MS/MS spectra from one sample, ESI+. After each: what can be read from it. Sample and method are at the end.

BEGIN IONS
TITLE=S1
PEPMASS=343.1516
105.0098 4
105.0347 24 C7H5O+
163.0341 6
163.0758 100 C10H11O2+
164.0750 13
167.1012 7
173.0354 4
181.0365 4
181.0587 9
205.1285 4
247.0289 4
317.0898 3
324.0684 4
325.1936 3
326.0880 4
341.2133 3
341.2655 7
343.1512 4 C20H23O5+ (precursor)
END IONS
Tentatively Di(propylene glycol) dibenzoate, CC(COCC(C)OC(=O)c1ccccc1)OC(=O)c1ccccc1 (C20H22O5, [M+H]+). A better scan would help confirm this. Confidence 0.57. Eluted at 2.5 min.
Chance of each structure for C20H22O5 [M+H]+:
Di(propylene glycol) dibenzoate, CC(COCC(C)OC(=O)c1ccccc1)OC(=O)c1ccccc1: 0.57
2-(2-benzoyloxypropoxy)propyl benzoate, CC(COC(=O)c1ccccc1)OCC(C)OC(=O)c1ccccc1: 0.10
3-(3-benzoyloxypropoxy)propyl benzoate, O=C(OCCCOCCCOC(=O)c1ccccc1)c1ccccc1: 0.09
2-(1-benzoyloxypropan-2-yloxy)propyl benzoate, CC(COC(=O)c1ccccc1)OC(C)COC(=O)c1ccccc1: 0.08
none of these: 0.16

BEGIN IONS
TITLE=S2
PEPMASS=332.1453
96.0491 7
105.0241 9
105.0379 12
149.0268 20
149.0592 100 C9H9O2+
149.0961 7 C10H13O+
150.0370 7
150.0587 22
163.0598 8 C6H11O5+
187.0897 8
209.1202 10
233.0435 9 C12H9O5+ loss of C6H13N
235.1467 7
242.1157 9 C15H16NO2+ loss of C3H6O3
243.1101 10
295.1270 8
313.1312 8
315.1209 10 C18H19O5+ loss of NH3
END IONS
Best ion formula, uncertain: C18H22NO5+. A better scan would help confirm this. Confidence 0.79. Eluted at 2.7 min.

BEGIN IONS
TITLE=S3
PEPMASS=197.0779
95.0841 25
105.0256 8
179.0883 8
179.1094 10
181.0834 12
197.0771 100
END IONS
Best ion formula, uncertain: C8H14NaO4+. Eluted at 2.7 min.

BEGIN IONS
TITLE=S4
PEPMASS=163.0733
105.0327 21 C7H5O+ loss of C3H6O
131.0012 11
135.0979 3
163.0749 100 C10H11O2+ (precursor)
END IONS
Best ion formula, uncertain: C10H11O2+. Confidence 0.60. Eluted at 2.6 min.
Chance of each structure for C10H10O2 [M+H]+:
Allyl benzoate, C=CCOC(=O)c1ccccc1: 0.34
none of these: 0.66

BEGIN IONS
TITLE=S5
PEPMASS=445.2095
85.0285 8 C4H5O2+
95.0518 7
111.0405 10
159.0888 7
165.0600 8
193.0881 16 C11H13O3+
215.1421 7 C15H19O+
217.1161 7
219.1429 6
229.1236 12 C15H17O2+
233.0592 8 C16H9O2+
234.0307 8
247.1331 21 C15H19O3+
249.0530 9
265.0577 11 C9H13O9+
265.1454 100 C15H21O4+
266.1429 12
333.1010 13
END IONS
C21H33O10+; most likely C21H32O10 as [M+H]+. No structure assigned. Confidence 0.71. Eluted at 2.5 min.
Chance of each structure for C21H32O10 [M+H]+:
dihydrophaseic acid 4-O-glucoside, CC(C=CC1(O)C2(C)COC1(C)CC(OC1OC(CO)C(O)C(O)C1O)C2)=CC(=O)O: 0.12
none of these: 0.88

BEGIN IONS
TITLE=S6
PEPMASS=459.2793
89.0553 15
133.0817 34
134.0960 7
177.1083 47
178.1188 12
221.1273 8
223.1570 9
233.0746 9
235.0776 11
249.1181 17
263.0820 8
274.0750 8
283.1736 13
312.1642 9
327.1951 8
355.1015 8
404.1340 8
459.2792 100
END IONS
Ion formula C20H43O11+; adduct and structure open. A better scan would help confirm this. Eluted at 2.7 min.

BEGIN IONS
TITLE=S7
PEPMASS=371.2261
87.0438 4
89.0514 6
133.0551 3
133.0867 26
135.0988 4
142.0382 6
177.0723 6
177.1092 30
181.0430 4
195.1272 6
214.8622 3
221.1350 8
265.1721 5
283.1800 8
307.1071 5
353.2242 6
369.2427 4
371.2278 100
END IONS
Best ion formula, uncertain: C16H35O9+. A better scan would help confirm this. Eluted at 2.4 min.

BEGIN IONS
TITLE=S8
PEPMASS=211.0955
104.9895 5
105.0340 53 C7H5O+ benzoyl
106.0389 9
116.0058 8
124.0842 6
137.1211 6
149.0362 17
149.0592 100 C9H9O2+ (*CCOC(=O)c1ccccc1)
149.0887 6
150.0348 6
150.0606 19
153.0888 9
165.0847 7
166.0733 5
169.1206 7
176.0696 8
177.0853 3
193.1183 11
END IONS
[M+H]+ of C11H14O4, probably 2-(2-Hydroxyethoxy)ethyl benzoate, O=C(OCCOCCO)c1ccccc1. A better scan would help confirm this. Confidence 0.73. Eluted at 2.5 min.
Chance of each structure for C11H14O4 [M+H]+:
2-(2-Hydroxyethoxy)ethyl benzoate, O=C(OCCOCCO)c1ccccc1: 0.73
none of these: 0.27

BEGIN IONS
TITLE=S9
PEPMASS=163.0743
105.0319 27 C7H5O+ loss of C3H6O
133.0674 12
163.0741 100 C10H11O2+ (precursor)
END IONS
Ion formula C10H11O2+; adduct and structure open. A better scan would help confirm this. Confidence 0.98. Eluted at 2.6 min.
Chance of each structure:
Allyl benzoate, C=CCOC(=O)c1ccccc1 as [M+H]+: 0.34
Benzoylacetone, CC(=O)CC(=O)c1ccccc1 as [M+H]+: 0.10
3-hydroxypropyl benzoate, O=C(OCCCO)c1ccccc1 as [M+H-H2O]+: 0.05
none of these: 0.51

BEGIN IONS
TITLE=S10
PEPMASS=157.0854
83.0779 16
93.0607 11
95.0907 12
97.0530 7
106.9798 4
111.0804 100 C7H11O+ loss of CH2O2
121.0593 8
131.9326 10
154.9880 11
157.0853 27 C8H13O3+ (precursor)
END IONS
Best ion formula, uncertain: C8H13O3+. Confidence 0.73. Eluted at 2.7 min.
Chance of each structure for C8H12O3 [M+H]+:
2,4,5-trimethyl-3H-furan-2-carboxylic acid, CC1=C(C)OC(C)(C(=O)O)C1: 0.11
none of these: 0.89

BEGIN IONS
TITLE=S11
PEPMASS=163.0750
104.9998 6
105.0329 25 C7H5O+ loss of C3H6O
109.0999 8
135.0513 6
163.0734 100 C10H11O2+ (precursor)
END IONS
C10H11O2+; most likely C10H10O2 as [M+H]+. No structure assigned. Confidence 0.84. Eluted at 2.5 min.
Chance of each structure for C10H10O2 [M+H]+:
Benzoylacetone, CC(=O)CC(=O)c1ccccc1: 0.30
Allyl benzoate, C=CCOC(=O)c1ccccc1: 0.12
[6-(2-methoxyethenyl)cyclohexa-2,4-dien-1-ylidene]methanone, COC=CC1C=CC=CC1=C=O: 0.09
none of these: 0.49

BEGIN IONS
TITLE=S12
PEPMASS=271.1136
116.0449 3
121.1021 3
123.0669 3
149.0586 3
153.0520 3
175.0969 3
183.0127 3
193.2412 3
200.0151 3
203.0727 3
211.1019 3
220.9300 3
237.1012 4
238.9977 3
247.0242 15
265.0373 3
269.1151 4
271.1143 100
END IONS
Ion formula C11H20NaO6+; adduct and structure open. This ion alone may not settle the call. Eluted at 2.6 min.

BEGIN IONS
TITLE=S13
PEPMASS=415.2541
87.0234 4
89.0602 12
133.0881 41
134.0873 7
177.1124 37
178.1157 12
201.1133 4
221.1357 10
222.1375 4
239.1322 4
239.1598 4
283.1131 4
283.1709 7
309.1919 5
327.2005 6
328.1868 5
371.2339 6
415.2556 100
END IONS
[M+H]+ of C18H38O10, probably Nonaethylene glycol, OCCOCCOCCOCCOCCOCCOCCOCCOCCO. Eluted at 2.6 min.

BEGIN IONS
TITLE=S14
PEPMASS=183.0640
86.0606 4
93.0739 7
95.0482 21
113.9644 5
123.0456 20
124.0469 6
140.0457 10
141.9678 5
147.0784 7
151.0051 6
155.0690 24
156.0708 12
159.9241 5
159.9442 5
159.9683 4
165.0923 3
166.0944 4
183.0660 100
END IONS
Ion formula C9H11O4+; adduct and structure open. A better scan would help confirm this. Eluted at 2.6 min.

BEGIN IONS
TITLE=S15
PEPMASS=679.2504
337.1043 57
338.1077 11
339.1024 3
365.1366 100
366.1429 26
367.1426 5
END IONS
Tentative formulas, best first: C33H44O13P+ (95% of fragment height). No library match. Eluted at 2.7 min.

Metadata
Source given for the study: environmental samples
Instrument: maXis
Method: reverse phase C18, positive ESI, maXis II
Material: soil swab near human cadaver
Setting: temperate forest facility
Treatment: cadaver decomposition
Project: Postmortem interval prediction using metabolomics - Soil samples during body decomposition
